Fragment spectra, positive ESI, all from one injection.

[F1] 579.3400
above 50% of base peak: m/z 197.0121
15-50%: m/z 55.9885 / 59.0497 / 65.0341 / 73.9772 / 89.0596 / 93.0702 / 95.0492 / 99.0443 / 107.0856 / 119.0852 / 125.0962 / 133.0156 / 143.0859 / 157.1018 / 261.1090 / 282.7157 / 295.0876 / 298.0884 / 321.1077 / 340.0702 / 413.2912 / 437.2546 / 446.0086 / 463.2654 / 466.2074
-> By mass alone: 157.1018 C12H13+, 143.0859 C11H11+, 125.0962 C8H13O+, 119.0852 C9H11+, 107.0856 C8H11+, 99.0443 C5H7O2+, 95.0492 C6H7O+, 93.0702 C7H9+, 89.0596 C4H9O2+, 59.0497 C3H7O+. Often a marker: 89.0596 (polyethylene glycol unit); isomers are possible. No confident formula. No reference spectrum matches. tR 2.9 min.

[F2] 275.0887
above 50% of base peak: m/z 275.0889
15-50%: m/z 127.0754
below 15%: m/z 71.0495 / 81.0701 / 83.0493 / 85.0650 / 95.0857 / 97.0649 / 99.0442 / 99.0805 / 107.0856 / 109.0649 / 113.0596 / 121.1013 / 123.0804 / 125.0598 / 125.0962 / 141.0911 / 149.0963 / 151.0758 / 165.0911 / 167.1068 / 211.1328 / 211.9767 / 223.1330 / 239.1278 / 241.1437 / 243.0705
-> Ion formula probably C13H16NaO5+. This ion alone may not settle the call. tR 2.2 min.
Assigned peaks: 71.0495 C4H7O+ | 81.0701 C6H9+ | 83.0493 C5H7O+ | 85.0650 C5H9O+ | 95.0857 C7H11+ | 97.0649 C6H9O+ | 99.0442 C5H7O2+ | 99.0805 C6H11O+ | 107.0856 C8H11+ | 109.0649 C7H9O+ | 113.0596 C6H9O2+ | 121.1013 C9H13+ | 123.0804 C8H11O+ | 125.0598 C7H9O2+ | 125.0962 C8H13O+ | 127.0754 C7H11O2+ | 141.0911 C8H13O2+ | 149.0963 C10H13O+ | 151.0758 C9H11O2+ | 165.0911 C10H13O2+ | 167.1068 C10H15O2+ | 275.0889 precursor

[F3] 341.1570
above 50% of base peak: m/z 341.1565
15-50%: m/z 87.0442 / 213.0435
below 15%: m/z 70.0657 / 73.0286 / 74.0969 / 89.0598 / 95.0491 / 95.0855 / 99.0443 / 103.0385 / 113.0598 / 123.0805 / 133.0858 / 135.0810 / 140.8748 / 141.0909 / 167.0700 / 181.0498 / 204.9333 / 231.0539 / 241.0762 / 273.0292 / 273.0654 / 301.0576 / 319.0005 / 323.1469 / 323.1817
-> Neutral losses: H2O to 323.1469. By mass alone: 135.0810 C9H11O+, 123.0805 C8H11O+, 113.0598 C6H9O2+, 103.0385 C4H7O3+, 99.0443 C5H7O2+, 95.0855 C7H11+, 89.0598 C4H9O2+, 87.0442 C4H7O2+, 74.0969 C4H12N+, 73.0286 C3H5O2+, 70.0657 C4H8N+. Often a marker: 89.0598 (polyethylene glycol unit), 70.0657 (proline immonium); isomers are possible. No confident formula. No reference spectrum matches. tR 1.8 min.

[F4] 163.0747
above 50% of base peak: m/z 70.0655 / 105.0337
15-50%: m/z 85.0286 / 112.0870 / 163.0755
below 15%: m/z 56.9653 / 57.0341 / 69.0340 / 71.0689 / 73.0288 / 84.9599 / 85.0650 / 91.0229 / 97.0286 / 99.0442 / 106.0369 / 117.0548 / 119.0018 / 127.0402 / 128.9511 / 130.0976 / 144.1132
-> Neutral losses: C6H6 to 85.0286. By mass alone: 112.0870 C5H10N3+, 85.0650 C5H9O+, 85.0286 C4H5O2+, 70.0655 C4H8N+, 69.0340 C4H5O+. Often a marker: 70.0655 (proline immonium); isomers are possible. No confident formula. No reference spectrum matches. tR 0.4 min.

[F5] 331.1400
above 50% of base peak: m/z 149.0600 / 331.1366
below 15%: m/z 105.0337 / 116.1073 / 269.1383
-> Formula candidates: C15H23O8+, score 0.26. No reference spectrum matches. tR 1.8 min.

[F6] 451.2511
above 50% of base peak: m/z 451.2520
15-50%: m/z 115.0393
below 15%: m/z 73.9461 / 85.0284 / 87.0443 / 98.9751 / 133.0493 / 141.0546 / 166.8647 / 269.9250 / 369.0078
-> Formula candidates: C25H39O5S+, score 0.70. The first would be C25H38O5S as [M+H]+. Assuming C25H39O5S+: fragments: 141.0546 C7H9O3+, 133.0493 C5H9O4+, 115.0393 C5H7O3+, 98.9751 H3O4S+, 87.0443 C4H7O2+, 85.0284 C4H5O2+. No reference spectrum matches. tR 0.5 min.

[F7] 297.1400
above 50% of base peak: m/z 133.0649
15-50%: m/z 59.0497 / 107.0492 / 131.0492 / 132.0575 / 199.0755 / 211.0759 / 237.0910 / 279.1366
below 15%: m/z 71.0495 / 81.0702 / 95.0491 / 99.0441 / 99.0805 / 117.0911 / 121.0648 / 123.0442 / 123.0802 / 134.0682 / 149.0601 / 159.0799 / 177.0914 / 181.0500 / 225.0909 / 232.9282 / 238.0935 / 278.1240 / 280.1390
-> By mass alone: 95.0491 C6H7O+, 81.0702 C6H9+, 71.0495 C4H7O+, 59.0497 C3H7O+. No confident formula. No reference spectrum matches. tR 2.2 min.

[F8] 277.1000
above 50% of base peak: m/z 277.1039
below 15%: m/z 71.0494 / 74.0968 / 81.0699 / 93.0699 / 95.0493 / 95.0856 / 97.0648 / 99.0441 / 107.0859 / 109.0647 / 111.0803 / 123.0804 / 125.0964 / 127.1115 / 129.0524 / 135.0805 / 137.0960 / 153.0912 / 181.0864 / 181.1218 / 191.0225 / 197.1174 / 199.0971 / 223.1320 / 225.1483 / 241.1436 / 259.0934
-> By mass alone: 135.0805 C9H11O+, 125.0964 C8H13O+, 107.0859 C8H11+, 99.0441 C5H7O2+, 97.0648 C6H9O+, 95.0856 C7H11+, 95.0493 C6H7O+, 93.0699 C7H9+, 81.0699 C6H9+, 74.0968 C4H12N+, 71.0494 C4H7O+. No confident formula. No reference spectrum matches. tR 2.0 min.

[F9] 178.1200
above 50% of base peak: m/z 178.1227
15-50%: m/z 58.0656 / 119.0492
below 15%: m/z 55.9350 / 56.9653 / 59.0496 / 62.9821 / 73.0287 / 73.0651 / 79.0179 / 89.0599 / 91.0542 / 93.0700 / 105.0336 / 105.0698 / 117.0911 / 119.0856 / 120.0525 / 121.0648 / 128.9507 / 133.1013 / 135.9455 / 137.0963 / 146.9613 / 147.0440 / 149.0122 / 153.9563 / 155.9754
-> Ion C11H16NO+, likely [M+H]+ of C11H15NO; structure open. tR 1.5 min.
Assigned peaks: 58.0656 C3H8N+ | 73.0651 C4H9O+ | 79.0179 C5H3O+ (C6H13N lost) | 91.0542 C7H7+ (C4H9NO lost) | 105.0336 C7H5O+ (C4H11N lost) | 119.0492 C8H7O+ (C3H9N lost) | 119.0856 C9H11+ (C2H5NO lost) | 121.0648 C8H9O+ (C3H7N lost) | 133.1013 C10H13+ (CH3NO lost) | 137.0963 C9H13O+ (C2H3N lost) | 178.1227 precursor

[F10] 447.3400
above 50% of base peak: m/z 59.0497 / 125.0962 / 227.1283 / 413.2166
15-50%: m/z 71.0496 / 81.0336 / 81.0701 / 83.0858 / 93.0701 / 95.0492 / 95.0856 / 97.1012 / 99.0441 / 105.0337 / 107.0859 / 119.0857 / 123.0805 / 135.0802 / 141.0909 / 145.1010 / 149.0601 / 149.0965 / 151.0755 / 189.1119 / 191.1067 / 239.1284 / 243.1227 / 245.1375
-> By mass alone: 149.0965 C10H13O+, 145.1010 C11H13+, 125.0962 C8H13O+, 123.0805 C8H11O+, 119.0857 C9H11+, 107.0859 C8H11+, 99.0441 C5H7O2+, 97.1012 C7H13+, 95.0856 C7H11+, 95.0492 C6H7O+, 93.0701 C7H9+, 83.0858 C6H11+, 81.0701 C6H9+, 81.0336 C5H5O+, 71.0496 C4H7O+, 59.0497 C3H7O+. No confident formula. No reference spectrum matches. tR 3.0 min.

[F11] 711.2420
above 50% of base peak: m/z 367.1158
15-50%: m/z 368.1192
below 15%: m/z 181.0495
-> Ion formula probably C38H40NaO12+. tR 2.0 min.
Assigned peaks: 181.0495 C9H9O4+ | 367.1158 C19H20NaO6+

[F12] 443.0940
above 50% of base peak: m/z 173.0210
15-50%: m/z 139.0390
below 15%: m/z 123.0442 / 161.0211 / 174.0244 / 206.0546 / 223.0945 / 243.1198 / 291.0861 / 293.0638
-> Ion C20H20NaO10+, likely [M+Na]+ of C20H20O10; structure open. tR 1.5 min.
Assigned peaks: 123.0442 C7H7O2+ | 139.0390 C7H7O3+ | 161.0211 C7H6NaO3+ | 173.0210 C8H6NaO3+ | 291.0861 C15H15O6+ | 293.0638 C12H14NaO7+

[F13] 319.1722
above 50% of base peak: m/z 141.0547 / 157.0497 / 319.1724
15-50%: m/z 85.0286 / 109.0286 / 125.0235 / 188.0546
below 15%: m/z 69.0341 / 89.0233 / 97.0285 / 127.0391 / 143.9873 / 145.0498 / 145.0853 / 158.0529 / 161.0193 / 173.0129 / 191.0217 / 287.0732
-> By mass alone: 109.0286 C6H5O2+, 97.0285 C5H5O2+, 85.0286 C4H5O2+. Formula candidates: C13H28NaO7+, score 0.12. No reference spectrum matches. tR 0.5 min.

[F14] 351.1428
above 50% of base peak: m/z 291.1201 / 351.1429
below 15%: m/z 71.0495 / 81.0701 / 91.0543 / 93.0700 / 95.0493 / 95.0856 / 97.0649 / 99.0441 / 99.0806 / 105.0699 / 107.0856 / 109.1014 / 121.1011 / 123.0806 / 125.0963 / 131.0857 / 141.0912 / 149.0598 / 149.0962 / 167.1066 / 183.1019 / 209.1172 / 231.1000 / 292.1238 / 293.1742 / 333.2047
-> Ion C16H24NaO7+, likely [M+Na]+ of C16H24O7; structure open. tR 2.8 min.
Assigned peaks: 71.0495 C4H7O+ | 81.0701 C6H9+ | 91.0543 C7H7+ | 93.0700 C7H9+ | 95.0493 C6H7O+ | 95.0856 C7H11+ | 97.0649 C6H9O+ | 99.0441 C5H7O2+ | 99.0806 C6H11O+ | 105.0699 C8H9+ | 107.0856 C8H11+ | 109.1014 C8H13+ | 121.1011 C9H13+ | 123.0806 C8H11O+ | 125.0963 C8H13O+ | 131.0857 C10H11+ | 141.0912 C8H13O2+ | 149.0598 C9H9O2+ | 149.0962 C10H13O+ | 167.1066 C10H15O2+ | 183.1019 C10H15O3+ | 209.1172 C12H17O3+ | 231.1000 C12H16NaO3+ | 291.1201 C14H20NaO5+ (C2H4O2 lost) | 351.1429 precursor

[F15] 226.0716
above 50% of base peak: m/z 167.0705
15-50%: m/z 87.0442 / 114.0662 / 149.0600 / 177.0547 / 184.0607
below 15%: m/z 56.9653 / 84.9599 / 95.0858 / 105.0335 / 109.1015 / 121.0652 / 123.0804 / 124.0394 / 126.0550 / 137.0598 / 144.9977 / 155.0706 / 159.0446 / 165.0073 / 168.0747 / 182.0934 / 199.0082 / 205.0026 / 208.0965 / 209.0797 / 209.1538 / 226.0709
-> Ion C10H12NO5+, likely [M+H]+ of C10H11NO5; structure open. This scan alone may not settle the call. tR 0.4 min.
Assigned peaks: 87.0442 C4H7O2+ | 95.0858 C7H11+ | 105.0335 C7H5O+ | 121.0652 C8H9O+ | 123.0804 C8H11O+ | 124.0394 C6H6NO2+ | 126.0550 C6H8NO2+ | 137.0598 C8H9O2+ (C2H3NO3 lost) | 149.0600 C9H9O2+ (CH3NO3 lost) | 155.0706 C8H11O3+ (C2HNO2 lost) | 167.0705 C9H11O3+ (CHNO2 lost) | 184.0607 C8H10NO4+ (C2H2O lost) | 226.0709 precursor

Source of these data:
Species: Homo sapiens
Instrument: Q Exactive
Study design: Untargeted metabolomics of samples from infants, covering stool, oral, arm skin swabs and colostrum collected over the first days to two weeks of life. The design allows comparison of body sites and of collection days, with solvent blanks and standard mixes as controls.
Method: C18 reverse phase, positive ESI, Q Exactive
Extract: ethanol-water (9:1)
Time: day 0
Material: oral cavity swab
